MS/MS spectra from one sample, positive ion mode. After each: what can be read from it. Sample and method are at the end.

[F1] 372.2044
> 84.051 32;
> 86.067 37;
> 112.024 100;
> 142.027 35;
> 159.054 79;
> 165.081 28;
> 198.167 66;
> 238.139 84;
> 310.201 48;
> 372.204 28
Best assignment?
Unknown. RT 2.8 min.

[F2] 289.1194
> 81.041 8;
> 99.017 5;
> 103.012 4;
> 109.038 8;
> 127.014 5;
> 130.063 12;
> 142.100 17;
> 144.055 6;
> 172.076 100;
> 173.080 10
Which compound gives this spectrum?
Likely formula C15H16N2O4 ([M+H]+, ion C15H17N2O4+). RT 1.9 min.

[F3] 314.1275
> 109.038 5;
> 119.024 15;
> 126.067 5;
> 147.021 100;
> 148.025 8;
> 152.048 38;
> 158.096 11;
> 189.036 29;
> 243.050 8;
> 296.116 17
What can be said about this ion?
Neutral losses: H2O to 296.116. By mass alone: 158.096 C11H12N+. RT 2.9 min.

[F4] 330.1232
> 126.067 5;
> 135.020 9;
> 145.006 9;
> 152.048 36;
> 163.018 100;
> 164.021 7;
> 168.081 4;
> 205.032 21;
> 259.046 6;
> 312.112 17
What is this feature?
Neutral losses: H2O to 312.112. RT 2.9 min.

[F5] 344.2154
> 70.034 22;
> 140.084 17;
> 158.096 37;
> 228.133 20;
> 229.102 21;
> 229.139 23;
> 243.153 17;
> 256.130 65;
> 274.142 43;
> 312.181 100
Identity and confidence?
By mass alone: 158.096 C11H12N+. RT 3.0 min.

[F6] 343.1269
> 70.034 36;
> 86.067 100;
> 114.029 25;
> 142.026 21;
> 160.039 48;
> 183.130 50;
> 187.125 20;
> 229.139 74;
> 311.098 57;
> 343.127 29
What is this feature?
Not annotated. RT 2.8 min.

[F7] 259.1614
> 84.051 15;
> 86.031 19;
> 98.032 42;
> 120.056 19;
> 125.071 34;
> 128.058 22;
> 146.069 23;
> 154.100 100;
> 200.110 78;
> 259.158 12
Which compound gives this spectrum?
No annotation. RT 2.2 min.

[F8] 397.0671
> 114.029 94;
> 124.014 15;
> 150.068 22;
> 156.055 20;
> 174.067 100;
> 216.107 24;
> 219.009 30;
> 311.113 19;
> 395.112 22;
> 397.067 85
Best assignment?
By mass alone: 156.055 C9H6N3+. RT 0.3 min.

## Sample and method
Organism: Gymnopilus sapineus
Mass spectrometer: impact HD
Material: mushroom fruiting body tissue
Setting: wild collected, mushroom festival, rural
Extract: methanol
Data set: Mount Pisgah Mushrooms 2019 Samples
